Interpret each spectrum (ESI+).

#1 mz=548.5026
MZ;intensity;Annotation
91.106;0.11;
95.085;0.26;C7H11+
95.954;0.10;
97.101;0.17;C7H13+
107.049;1.00;C7H7O+
109.101;0.26;C8H13+
111.117;0.28;C8H15+
123.116;0.33;C9H15+
130.077;0.08;
138.819;0.09;
149.059;0.76;C9H9O2+
260.743;0.10;
264.268;0.22;C18H34N+
300.324;0.11;C19H42NO+
310.308;0.16;
320.191;0.10;
334.207;0.12;
364.723;0.10;
417.511;0.11;
462.107;0.10;
530.531;0.22;
548.506;0.46;precursor
Annotation?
Tentative composition C35H66NO3+. Retention 3766 s.

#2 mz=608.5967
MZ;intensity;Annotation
95.085;0.03;
97.101;0.03;
109.101;0.03;
123.117;0.02;
282.315;0.05;C19H40N+
295.319;0.02;
296.293;0.02;
296.331;0.98;C20H42N+
297.332;0.02;
300.326;0.14;C19H42NO+
309.317;0.02;
324.363;0.07;C22H46N+
338.377;0.06;C23H48N+
350.375;0.02;
352.394;1.00;C24H50N+
353.397;0.02;
356.200;0.01;
356.389;0.11;C23H50NO+
384.137;0.02;
440.207;0.02;
496.268;0.04;
589.649;0.03;
590.663;0.50;
Which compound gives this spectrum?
Ion C39H78NO3+, likely [M+H]+ of C39H77NO3; structure open. Retention 3806 s.

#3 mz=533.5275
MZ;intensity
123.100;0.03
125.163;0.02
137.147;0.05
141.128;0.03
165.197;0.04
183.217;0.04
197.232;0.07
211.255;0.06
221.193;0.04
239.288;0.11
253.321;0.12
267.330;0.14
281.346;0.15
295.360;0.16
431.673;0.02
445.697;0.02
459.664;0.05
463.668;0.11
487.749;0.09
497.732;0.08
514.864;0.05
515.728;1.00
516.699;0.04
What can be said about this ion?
Ion formula C36H69O2+; adduct and structure open. This scan alone may not settle the call. Much of the strong signal is not assigned to this ion. Retention 3747 s.

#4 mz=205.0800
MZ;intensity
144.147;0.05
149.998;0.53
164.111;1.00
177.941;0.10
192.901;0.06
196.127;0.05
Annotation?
Tentative composition C6H10N6NaO+. Much of the strong signal is not assigned to this ion. Retention 3796 s.

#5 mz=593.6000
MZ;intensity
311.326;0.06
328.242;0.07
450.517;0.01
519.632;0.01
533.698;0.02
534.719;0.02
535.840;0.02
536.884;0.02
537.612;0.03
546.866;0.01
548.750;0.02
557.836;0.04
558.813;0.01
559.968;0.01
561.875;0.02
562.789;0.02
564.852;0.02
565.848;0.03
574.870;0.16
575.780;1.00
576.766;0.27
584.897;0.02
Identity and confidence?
Likely inorganic or metal-containing ion. Retention 3792 s.

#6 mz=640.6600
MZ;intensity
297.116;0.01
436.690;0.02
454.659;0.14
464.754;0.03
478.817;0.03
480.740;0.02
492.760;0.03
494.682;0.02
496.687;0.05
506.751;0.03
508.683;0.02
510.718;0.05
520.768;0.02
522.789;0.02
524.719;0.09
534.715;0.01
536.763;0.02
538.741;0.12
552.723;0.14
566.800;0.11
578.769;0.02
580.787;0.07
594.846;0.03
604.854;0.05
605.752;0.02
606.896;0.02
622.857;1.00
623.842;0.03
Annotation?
Likely inorganic or metal-containing ion. Retention 3776 s.

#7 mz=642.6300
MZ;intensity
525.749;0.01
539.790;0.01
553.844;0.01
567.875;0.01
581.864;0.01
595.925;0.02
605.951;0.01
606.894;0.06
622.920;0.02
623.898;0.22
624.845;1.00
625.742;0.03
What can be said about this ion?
Tentative composition C40H82NO4+. What was isolated is the M+2 isotope of that ion. Retention 3791 s.

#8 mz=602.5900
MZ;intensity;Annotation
95.086;0.01;
135.117;0.01;
252.268;0.13;C17H34N+
264.268;1.00;C18H34N+
282.279;0.19;C18H36NO+
584.575;0.01;
Best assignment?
Tentatively the lipid Cer 40:2;O2 (C40H77NO3, [M+H-H2O]+). Retention 3731 s.

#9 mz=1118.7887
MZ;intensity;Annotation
91.039;0.01;
97.028;0.02;
127.040;0.02;
145.049;0.02;
252.268;0.12;C17H34N+
264.268;1.00;C18H34N+
282.279;0.12;C18H36NO+
292.300;0.08;C20H38N+
368.389;0.03;
383.072;0.01;
602.619;0.03;
614.625;0.05;
616.640;0.07;C42H82NO+
632.631;0.09;C42H82NO2+
794.700;0.01;
1055.864;0.01;
Annotation?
Tentatively CCCCCCCCCCCCCC=CC(O)C(COC1OC(CO)C(OC2OC(CO)C(OC3OC(CO)C(O)C(O)C3O)C(O)C2O)C(O)C1O)NC(=O)CCCCCCCCCCCCCCCCCCCCCCC or a related isomer (C60H113NO18, [M+H-H2O]+). Retention 3729 s.
Structure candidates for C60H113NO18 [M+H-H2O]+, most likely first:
  CCCCCCCCCCCCCC=CC(O)C(COC1OC(CO)C(OC2OC(CO)C(OC3OC(CO)C(O)C(O)C3O)C(O)C2O)C(O)C1O)NC(=O)CCCCCCCCCCCCCCCCCCCCCCC 25%
  CCCCCCCCCCCCCC=CC(O)C(COC1OC(CO)C(O)C(OC2OC(CO)C(O)C(O)C2O)C1OC1OC(CO)C(O)C(O)C1O)NC(=O)CCCCCCCCCCCCCCCCCCCCCCC 7%
  CCCCCCCCCCCCCC=CC(O)C(COC1OC(COC2OC(CO)C(OC3OC(CO)C(O)C(O)C3O)C(O)C2O)C(O)C(O)C1O)NC(=O)CCCCCCCCCCCCCCCCCCCCCCC 6%
  iGb3Cer d18:1/24:0, CCCCCCCCCCCCCC=CC(O)C(COC1OC(CO)C(OC2OC(CO)C(O)C(OC3OC(CO)C(O)C(O)C3O)C2O)C(O)C1O)NC(=O)CCCCCCCCCCCCCCCCCCCCCCC 6%
  something else 56%

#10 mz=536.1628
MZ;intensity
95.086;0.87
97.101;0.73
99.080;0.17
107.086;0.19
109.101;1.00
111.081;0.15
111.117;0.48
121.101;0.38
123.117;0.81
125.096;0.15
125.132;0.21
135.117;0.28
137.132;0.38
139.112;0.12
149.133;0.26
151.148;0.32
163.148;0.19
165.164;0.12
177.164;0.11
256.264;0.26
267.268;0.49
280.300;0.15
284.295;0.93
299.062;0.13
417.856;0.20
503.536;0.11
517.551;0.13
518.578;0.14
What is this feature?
Small ions: 165.164 C12H21+, 163.148 C12H19+, 151.148 C11H19+, 149.133 C11H17+, 137.132 C10H17+, 135.117 C10H15+, 125.132 C9H17+, 123.117 C9H15+, 121.101 C9H13+, 111.117 C8H15+, 109.101 C8H13+, 107.086 C8H11+, 97.101 C7H13+, 95.086 C7H11+. Retention 3799 s.

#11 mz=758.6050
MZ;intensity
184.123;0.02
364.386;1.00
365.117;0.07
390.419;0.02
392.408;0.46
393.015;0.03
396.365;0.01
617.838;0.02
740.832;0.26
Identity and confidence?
Tentative composition C43H85NO7P+. Much of the strong signal is not assigned to this ion. Retention 3803 s.

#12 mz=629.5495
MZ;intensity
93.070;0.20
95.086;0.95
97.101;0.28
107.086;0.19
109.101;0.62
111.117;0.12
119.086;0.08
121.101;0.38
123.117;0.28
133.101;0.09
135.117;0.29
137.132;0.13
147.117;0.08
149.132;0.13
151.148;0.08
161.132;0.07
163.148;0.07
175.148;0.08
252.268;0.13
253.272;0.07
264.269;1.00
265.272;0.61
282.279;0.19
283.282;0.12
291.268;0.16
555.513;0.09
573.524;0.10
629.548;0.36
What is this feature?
Likely inorganic or metal-containing ion. This scan alone may not settle the call. Retention 3754 s.

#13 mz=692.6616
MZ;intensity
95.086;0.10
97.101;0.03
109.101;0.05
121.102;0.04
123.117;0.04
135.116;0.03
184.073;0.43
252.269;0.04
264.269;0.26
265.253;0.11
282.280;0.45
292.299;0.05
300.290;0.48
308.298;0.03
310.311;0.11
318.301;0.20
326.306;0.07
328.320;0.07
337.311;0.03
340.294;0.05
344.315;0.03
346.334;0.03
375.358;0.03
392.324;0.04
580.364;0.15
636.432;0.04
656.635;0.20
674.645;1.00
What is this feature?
Likely inorganic or metal-containing ion. This scan alone may not settle the call. Retention 3805 s.

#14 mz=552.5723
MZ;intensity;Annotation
95.086;0.04;
97.101;0.02;
109.101;0.03;
111.116;0.01;
123.117;0.02;
240.268;0.02;
253.252;0.01;
267.267;0.02;
268.300;0.20;C18H38N+
282.315;0.04;C19H40N+
284.296;0.01;
286.310;0.02;
296.331;1.00;C20H42N+
300.326;0.13;C19H42NO+
324.361;0.03;
352.392;0.01;
440.205;0.01;
506.527;0.01;
521.566;0.02;
534.534;0.05;
534.604;0.20;
What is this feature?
Tentative composition C36H74NO2+. This scan alone may not settle the call. Retention 3776 s.

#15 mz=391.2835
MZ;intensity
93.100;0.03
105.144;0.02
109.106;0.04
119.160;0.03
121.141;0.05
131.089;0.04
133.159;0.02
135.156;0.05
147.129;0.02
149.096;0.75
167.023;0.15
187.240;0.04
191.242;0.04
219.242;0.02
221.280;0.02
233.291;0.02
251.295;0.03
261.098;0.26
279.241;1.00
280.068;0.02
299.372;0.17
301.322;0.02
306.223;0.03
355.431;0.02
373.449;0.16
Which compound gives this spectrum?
Tentative composition C24H39O4+. This scan alone may not settle the call. Retention 3772 s.

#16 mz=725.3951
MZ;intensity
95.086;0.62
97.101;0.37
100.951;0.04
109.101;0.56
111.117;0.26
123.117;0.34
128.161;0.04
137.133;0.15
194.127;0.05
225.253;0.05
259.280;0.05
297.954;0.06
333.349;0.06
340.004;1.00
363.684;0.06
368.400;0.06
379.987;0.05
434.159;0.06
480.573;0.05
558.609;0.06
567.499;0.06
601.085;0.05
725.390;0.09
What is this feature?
Small ions: 137.133 C10H17+, 123.117 C9H15+, 111.117 C8H15+, 109.101 C8H13+, 97.101 C7H13+, 95.086 C7H11+. Retention 3765 s.

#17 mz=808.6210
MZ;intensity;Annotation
93.070;0.02;
95.086;0.09;C7H11+
97.101;0.02;
105.070;0.02;
107.085;0.02;
109.101;0.05;C8H13+
119.086;0.01;
121.101;0.04;
123.117;0.02;
133.101;0.01;
135.117;0.02;
145.101;0.01;
146.982;0.04;
147.117;0.01;
149.132;0.01;
184.073;0.05;C5H15NO4P+
292.300;0.11;C20H38N+
310.310;0.01;
345.316;0.02;
390.277;0.18;
391.321;0.07;C25H43O3+
393.337;0.02;
418.311;0.01;
419.352;1.00;C27H47O3+
603.536;0.01;
625.517;0.03;
790.604;0.01;
Which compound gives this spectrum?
Tentative composition C47H87NO7P+. Likely class: Glycerophospholipids. Retention 3741 s.

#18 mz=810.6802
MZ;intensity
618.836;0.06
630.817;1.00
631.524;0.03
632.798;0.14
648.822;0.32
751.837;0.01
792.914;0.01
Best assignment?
Ion formula C48H92NO8+; adduct and structure open. This scan alone may not settle the call. Much of the strong signal is not assigned to this ion. Retention 3803 s.

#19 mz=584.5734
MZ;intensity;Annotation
236.237;0.31;C16H30N+
264.268;1.00;C18H34N+
356.352;0.02;
362.342;0.01;
584.577;0.29;precursor
Identity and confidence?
Tentative composition C40H74NO+. Retention 3743 s.

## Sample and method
Species: Homo sapiens
Instrument: LTQ Orbitrap Velos
Sample: time: 0 h; method: lipidomics LC-MS/MS positive mode, HSS T3 column, LTQ Orbitrap Velos; treatment: mock infection; material: primary human airway epithelial cells
Project: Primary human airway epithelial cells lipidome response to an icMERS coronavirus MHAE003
